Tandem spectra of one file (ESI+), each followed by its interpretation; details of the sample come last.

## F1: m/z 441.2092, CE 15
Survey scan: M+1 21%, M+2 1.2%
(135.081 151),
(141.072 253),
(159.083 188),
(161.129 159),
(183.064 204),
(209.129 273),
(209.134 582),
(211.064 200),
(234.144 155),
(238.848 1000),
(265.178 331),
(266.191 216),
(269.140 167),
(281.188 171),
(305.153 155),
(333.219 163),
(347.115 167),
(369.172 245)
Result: Composition C20H34NaO9+; not identified further. This scan alone may not settle the call. RT 6.9 min.

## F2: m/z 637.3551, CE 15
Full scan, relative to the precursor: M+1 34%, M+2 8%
(143.977 121),
(177.849 52),
(235.043 43),
(461.323 1000) C26H46NaO5+ (loss of C6H8O6),
(462.327 316),
(463.331 43),
(464.338 21),
(637.353 322) C32H54NaO11+ (precursor)
Result: Best ion formula, uncertain: C32H54NaO11+. This scan alone may not settle the call. RT 6.8 min.

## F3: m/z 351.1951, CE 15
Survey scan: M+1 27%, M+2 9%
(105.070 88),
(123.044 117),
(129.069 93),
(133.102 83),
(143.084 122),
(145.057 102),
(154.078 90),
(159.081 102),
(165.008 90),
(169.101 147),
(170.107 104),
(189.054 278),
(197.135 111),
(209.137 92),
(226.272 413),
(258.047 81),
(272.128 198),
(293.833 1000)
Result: Low-mass fragments fit 169.101 C13H13+, 133.102 C10H13+, 105.070 C8H9+. RT 6.6 min.

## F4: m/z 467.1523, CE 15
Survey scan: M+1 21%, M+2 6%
(291.120 1000) C14H20NaO5+ (loss of C6H8O6),
(292.124 177),
(293.127 27)
Result: Best ion formula, uncertain: C20H28NaO11+. RT 7.0 min.

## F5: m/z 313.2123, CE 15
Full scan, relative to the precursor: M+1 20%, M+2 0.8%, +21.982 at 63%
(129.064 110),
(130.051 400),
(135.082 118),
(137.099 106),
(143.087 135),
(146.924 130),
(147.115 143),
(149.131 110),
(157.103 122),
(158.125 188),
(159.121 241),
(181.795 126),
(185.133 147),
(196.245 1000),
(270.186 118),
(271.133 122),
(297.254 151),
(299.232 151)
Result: Best ion formula, uncertain: C19H30NaO2+. May be an in-source fragment. Much of the strong signal is not assigned to this ion. RT 7.1 min.

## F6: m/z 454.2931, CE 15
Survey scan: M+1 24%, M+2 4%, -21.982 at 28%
(159.120 159),
(187.081 163),
(199.024 238),
(209.121 230),
(241.161 134) C17H21O+,
(253.160 192) C18H21O+,
(263.127 242),
(263.135 1000),
(278.184 197),
(279.159 319),
(279.188 280),
(279.194 623),
(280.080 151),
(281.174 197),
(281.207 322) C15H30NaO3+ (loss of C11H11NO),
(322.187 151),
(414.269 141),
(454.293 899) C26H41NNaO4+ (precursor)
Result: Composition C26H41NNaO4+; not identified further. This ion alone may not settle the call. RT 7.0 min.

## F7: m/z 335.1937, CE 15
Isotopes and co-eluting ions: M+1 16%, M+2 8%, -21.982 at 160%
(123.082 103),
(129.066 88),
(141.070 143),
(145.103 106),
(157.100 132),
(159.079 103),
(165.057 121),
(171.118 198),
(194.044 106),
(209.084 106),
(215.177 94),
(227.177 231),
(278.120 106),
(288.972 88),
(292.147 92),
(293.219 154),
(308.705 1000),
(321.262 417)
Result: Low-mass fragments fit 123.082 C8H11O+. RT 7.1 min.

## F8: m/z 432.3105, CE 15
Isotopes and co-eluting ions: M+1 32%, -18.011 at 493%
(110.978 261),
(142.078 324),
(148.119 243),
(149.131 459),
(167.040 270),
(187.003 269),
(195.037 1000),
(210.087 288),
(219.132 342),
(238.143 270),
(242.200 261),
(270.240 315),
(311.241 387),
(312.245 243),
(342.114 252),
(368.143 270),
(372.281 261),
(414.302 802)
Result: Best ion formula, uncertain: C26H42NO4+. Much of the strong signal is not assigned to this ion. RT 7.2 min.

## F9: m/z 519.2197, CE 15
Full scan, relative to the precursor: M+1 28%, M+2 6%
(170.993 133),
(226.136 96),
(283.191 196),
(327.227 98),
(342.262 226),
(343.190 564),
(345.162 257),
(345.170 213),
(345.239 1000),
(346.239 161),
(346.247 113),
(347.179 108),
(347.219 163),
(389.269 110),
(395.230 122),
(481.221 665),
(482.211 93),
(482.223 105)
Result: Composition C25H36NaO10+; not identified further. This scan alone may not settle the call. RT 6.9 min.

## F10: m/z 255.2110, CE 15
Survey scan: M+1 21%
(109.102 254) C8H13+ (loss of C11H14),
(119.086 275) C9H11+ (loss of C10H16),
(128.061 481),
(129.071 968) C10H9+ (loss of C9H18),
(130.079 271),
(131.087 1000) C10H11+ (loss of C9H16),
(142.078 283),
(143.086 418) C11H11+ (loss of C8H16),
(145.103 600),
(146.103 275),
(157.102 492) C12H13+ (loss of C7H14),
(159.119 271),
(161.133 430) C12H17+ (loss of C7H10),
(171.115 565) C13H15+ (loss of C6H12),
(173.134 275) C13H17+ (loss of C6H10),
(185.155 652),
(199.147 762) C15H19+ (loss of C4H8),
(255.211 895) C19H27+ (precursor)
Result: Best ion formula, uncertain: C19H27+. RT 7.0 min.

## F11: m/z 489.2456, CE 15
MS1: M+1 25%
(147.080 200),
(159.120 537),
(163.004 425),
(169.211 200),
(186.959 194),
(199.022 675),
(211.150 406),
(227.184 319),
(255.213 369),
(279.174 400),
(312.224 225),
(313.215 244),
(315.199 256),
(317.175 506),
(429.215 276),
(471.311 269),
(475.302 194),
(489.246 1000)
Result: [M+Na]+ of C25H38O8; a weak lead is Androsterone glucuronide, CC12CCC3C(CCC4CC(OC5OC(C(=O)O)C(O)C(O)C5O)CCC43C)C1CCC2=O or something close to it. RT 7.0 min.

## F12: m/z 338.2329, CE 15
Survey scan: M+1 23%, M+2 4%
(105.070 124) C8H9+,
(107.085 238) C8H11+,
(117.071 134) C9H9+,
(119.087 234),
(130.079 140),
(131.086 219) C10H11+,
(135.080 117) C9H11O+,
(135.118 672) C10H15+,
(144.102 414) C7H14NO2+ (loss of C12H18O2),
(159.114 124),
(163.074 156),
(167.086 171) C13H11+ (loss of C6H21NO4),
(173.134 100) C13H17+ (loss of C6H15NO4),
(177.123 135),
(185.132 132) C14H17+ (loss of C5H15NO4),
(209.130 230),
(234.203 119),
(338.234 1000) C19H32NO4+ (precursor)
Result: Best ion formula, uncertain: C19H32NO4+. RT 6.8 min.
Ranked candidates for C19H31NO4 [M+H]+: C=CCC1CC(C)CC(C)(O)C1C(=O)N1C(=O)OCC1C(C)(C)C 0.14 | C=CCC1CC(C)C(C)C(CC(=O)N2C(=O)OCC2C(C)(C)C)O1 0.04 | something else 0.82

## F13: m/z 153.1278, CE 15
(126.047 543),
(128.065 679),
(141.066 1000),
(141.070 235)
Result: Best ion formula, uncertain: C10H17O+. This scan alone may not settle the call. Much of the strong signal is not assigned to this ion. The spectrum may be mixed. RT 6.6 min.

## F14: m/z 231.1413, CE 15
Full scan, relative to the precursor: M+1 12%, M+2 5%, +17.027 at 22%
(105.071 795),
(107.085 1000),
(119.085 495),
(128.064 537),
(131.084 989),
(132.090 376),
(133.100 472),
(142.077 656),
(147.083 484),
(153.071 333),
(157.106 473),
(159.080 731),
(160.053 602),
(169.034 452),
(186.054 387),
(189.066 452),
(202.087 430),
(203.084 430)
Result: No annotation. RT 6.6 min.

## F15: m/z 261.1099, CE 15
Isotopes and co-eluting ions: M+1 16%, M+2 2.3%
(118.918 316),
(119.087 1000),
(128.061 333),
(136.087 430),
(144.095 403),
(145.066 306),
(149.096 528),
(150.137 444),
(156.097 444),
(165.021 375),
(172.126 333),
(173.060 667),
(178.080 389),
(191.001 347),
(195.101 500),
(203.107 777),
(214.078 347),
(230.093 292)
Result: Low-mass fragments fit 119.087 C9H11+. Tentative formulas, best first: C15H17O4+ (54% of fragment height). RT 7.0 min.

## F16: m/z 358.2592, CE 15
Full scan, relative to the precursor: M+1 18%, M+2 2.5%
(105.071 92) C8H9+,
(107.085 34) C8H11+,
(109.104 62),
(119.086 75) C9H11+,
(131.086 34) C10H11+,
(133.102 57) C10H13+,
(135.118 57) C10H15+,
(137.133 242) C10H17+,
(144.103 182) C7H14NO2+,
(145.103 59),
(147.116 65) C11H15+,
(149.132 33) C11H17+,
(155.143 114) C10H19O+,
(159.115 29),
(161.135 70),
(201.165 32),
(299.186 28) C16H27O5+ (loss of C3H9N),
(358.260 1000) C19H36NO5+ (precursor)
Result: C19H36NO5+; most likely C19H35NO5 as [M+H]+. No structure assigned. RT 6.8 min.

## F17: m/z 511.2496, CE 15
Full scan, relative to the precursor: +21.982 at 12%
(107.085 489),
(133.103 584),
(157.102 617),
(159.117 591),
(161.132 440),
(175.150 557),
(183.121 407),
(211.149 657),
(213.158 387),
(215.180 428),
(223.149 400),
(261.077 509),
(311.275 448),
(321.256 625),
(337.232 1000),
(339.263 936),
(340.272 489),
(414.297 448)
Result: Low-mass fragments fit 157.102 C12H13+. RT 7.1 min.

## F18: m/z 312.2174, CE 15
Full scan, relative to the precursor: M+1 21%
(105.071 84) C8H9+,
(109.103 153) C8H13+,
(123.118 95) C9H15+ (loss of C8H15NO4),
(129.081 177),
(135.115 107),
(136.124 73),
(141.071 94) C11H9+ (loss of C6H21NO4),
(144.103 1000) C7H14NO2+ (loss of C10H16O2),
(145.104 124),
(153.129 233) C10H17O+ (loss of C7H13NO3),
(162.111 105),
(169.105 91),
(169.123 70) C10H17O2+ (loss of C7H13NO2),
(182.083 72) C9H12NO3+ (loss of C8H18O),
(210.135 73),
(253.148 143),
(254.146 123),
(255.158 632) C14H23O4+ (loss of C3H7N)
Result: Best ion formula, uncertain: C17H30NO4+. Likely class: Fatty Acyls. RT 6.7 min.

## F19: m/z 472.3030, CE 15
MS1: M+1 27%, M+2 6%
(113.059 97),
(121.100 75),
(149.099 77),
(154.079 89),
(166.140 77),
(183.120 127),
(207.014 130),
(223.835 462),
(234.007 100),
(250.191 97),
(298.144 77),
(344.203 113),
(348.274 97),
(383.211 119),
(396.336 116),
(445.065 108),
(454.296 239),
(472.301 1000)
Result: Best ion formula, uncertain: C26H43NNaO5+. This scan alone may not settle the call. RT 7.2 min.

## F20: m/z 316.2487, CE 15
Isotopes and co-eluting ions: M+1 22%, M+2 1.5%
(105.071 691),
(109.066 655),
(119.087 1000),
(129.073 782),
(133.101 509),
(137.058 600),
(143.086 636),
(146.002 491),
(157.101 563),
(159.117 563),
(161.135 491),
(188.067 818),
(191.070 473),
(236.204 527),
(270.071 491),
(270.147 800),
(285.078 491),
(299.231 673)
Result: Best ion formula, uncertain: C17H34NO4+. This scan alone may not settle the call. Much of the strong signal is not assigned to this ion. RT 7.0 min.

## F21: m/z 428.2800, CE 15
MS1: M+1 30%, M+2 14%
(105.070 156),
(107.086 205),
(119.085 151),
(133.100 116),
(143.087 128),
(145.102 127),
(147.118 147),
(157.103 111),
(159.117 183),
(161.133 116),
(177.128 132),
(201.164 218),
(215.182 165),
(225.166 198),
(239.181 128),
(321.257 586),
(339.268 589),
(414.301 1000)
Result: Low-mass fragments fit 161.133 C12H17+, 159.117 C12H15+, 147.118 C11H15+, 145.102 C11H13+, 143.087 C11H11+, 107.086 C8H11+, 105.070 C8H9+. RT 7.1 min.

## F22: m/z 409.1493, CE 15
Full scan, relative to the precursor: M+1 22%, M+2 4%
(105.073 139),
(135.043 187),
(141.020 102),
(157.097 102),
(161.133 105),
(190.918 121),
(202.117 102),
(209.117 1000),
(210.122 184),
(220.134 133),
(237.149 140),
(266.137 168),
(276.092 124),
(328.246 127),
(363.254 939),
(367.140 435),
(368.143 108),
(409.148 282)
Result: Best ion formula, uncertain: C20H25O9+. This ion alone may not settle the call. RT 7.0 min.

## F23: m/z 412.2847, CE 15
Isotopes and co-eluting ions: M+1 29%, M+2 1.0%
(109.101 736) C8H13+,
(113.985 677),
(117.071 490) C9H9+,
(119.087 430),
(121.100 557) C9H13+,
(123.082 406),
(133.102 502) C10H13+,
(135.117 519) C10H15+,
(145.102 970) C11H13+,
(159.117 667) C12H15+,
(185.132 419) C14H17+,
(187.147 532) C14H19+,
(229.937 448),
(237.151 681),
(314.988 843),
(321.263 510),
(341.174 689),
(398.199 1000)
Result: Best ion formula, uncertain: C26H38NO3+. This scan alone may not settle the call. RT 6.8 min.

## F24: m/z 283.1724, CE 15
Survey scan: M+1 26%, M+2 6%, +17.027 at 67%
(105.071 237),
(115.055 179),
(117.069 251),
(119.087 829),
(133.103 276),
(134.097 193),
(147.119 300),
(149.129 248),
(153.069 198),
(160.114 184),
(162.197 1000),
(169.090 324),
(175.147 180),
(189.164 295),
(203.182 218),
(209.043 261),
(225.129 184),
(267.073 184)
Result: Low-mass fragments fit 115.055 C9H7+, 105.071 C8H9+. RT 7.2 min.

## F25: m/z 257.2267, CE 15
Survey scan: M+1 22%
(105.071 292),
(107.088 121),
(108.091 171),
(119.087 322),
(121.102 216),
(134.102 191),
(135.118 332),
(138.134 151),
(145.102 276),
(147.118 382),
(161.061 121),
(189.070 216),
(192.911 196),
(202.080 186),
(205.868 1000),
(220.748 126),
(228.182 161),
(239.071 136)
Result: Composition C19H29+; not identified further. This scan alone may not settle the call. Much of the strong signal is not assigned to this ion. RT 6.9 min.

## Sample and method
MS platform: Waters SYNAPT G2-S
